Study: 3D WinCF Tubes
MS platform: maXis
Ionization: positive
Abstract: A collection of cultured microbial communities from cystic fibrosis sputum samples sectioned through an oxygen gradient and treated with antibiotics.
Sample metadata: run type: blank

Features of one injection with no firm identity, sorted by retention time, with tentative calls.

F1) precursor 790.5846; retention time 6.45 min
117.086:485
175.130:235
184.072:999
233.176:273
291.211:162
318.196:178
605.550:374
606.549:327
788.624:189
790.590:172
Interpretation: No confident match or formula.

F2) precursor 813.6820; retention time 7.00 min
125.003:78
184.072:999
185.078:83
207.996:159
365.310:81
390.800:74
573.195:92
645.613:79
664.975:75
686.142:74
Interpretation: Likely the lipid SM 42:2;O2 (C47H93N2O6P, [M+H]+). (p = 0.74)

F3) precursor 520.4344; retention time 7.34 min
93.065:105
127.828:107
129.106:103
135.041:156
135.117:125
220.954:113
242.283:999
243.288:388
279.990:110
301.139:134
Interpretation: Tentative composition C32H58NO4+. Some main peaks are unassigned, so the spectrum may be mixed.

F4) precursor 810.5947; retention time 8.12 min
104.106:57 C5H14NO+
146.982:129
184.072:999
185.075:73
207.994:114
625.526:71 C38H74O4P+
627.538:102 C41H71O4+
749.529:91
750.585:67
751.563:67 C44H80O7P+
Interpretation: Likely the lipid PC 38:4 (C46H84NO8P, [M+H]+). (p = 0.74)

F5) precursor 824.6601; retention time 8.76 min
146.983:123
184.071:999
186.075:138
207.064:74
264.268:81 C18H34N+
565.560:86
642.576:150
764.593:88 C45H83NO6P+
766.559:142
824.663:98 precursor
Interpretation: A weak lead: SM 42:5;O2, C47H87N2O6P, [M+NH4]+. (p = 0.57)

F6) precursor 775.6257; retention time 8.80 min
95.084:65
123.115:108
184.072:999
195.002:70
352.275:64
453.818:71
592.540:71
633.581:129
634.586:78 C37H81NO4P+
773.620:71
Interpretation: Tentative composition C43H88N2O7P+. A better scan would help confirm this. (p = 0.67)

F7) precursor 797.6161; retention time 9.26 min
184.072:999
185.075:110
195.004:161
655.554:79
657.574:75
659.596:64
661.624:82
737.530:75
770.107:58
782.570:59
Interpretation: Tentative composition C45H86N2O7P+. (p = 0.74)

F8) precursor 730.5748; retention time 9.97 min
87.042:171
109.094:164
133.084:157
184.072:999
339.288:490 C21H39O3+
392.288:403 C20H43NO4P+
577.410:160
589.554:261 C39H73O3+
590.559:217 C35H77NO3P+
591.539:197
Interpretation: Tentative composition C41H81NO7P+. (p = 0.64)

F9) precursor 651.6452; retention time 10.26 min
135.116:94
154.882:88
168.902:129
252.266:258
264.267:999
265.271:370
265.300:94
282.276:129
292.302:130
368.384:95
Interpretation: A weak lead: Cer 42:1;O2, C42H83NO3, [M+H]+. What was isolated is the M+1 isotope of that ion. (p = 0.55)

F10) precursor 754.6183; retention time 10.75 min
181.048:237 C9H9O4+
207.065:129 C11H11O4+
209.080:108 C11H13O4+
235.059:156 C12H11O5+
253.070:999 C12H13O6+
254.073:215
271.080:345 C12H15O7+
383.201:227
384.224:115
656.579:136 C39H78NO6+
Interpretation: Tentative composition C44H84NO8+.

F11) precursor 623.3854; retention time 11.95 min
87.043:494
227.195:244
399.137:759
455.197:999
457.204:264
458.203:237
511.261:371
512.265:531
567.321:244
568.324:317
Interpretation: Neutral losses: C4H8 to 567.321. Fragments with one fitting formula: 87.043 C4H7O2+.

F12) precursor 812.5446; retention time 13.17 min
120.965:86
146.980:109
184.072:999
185.072:86
207.997:627
605.552:112 C39H73O4+
627.529:76
628.538:93 C37H75NO4P+
750.571:94
812.538:166 precursor
Interpretation: A weak lead: PS 38:4, C44H78NO10P, [M+H]+. (p = 0.51)
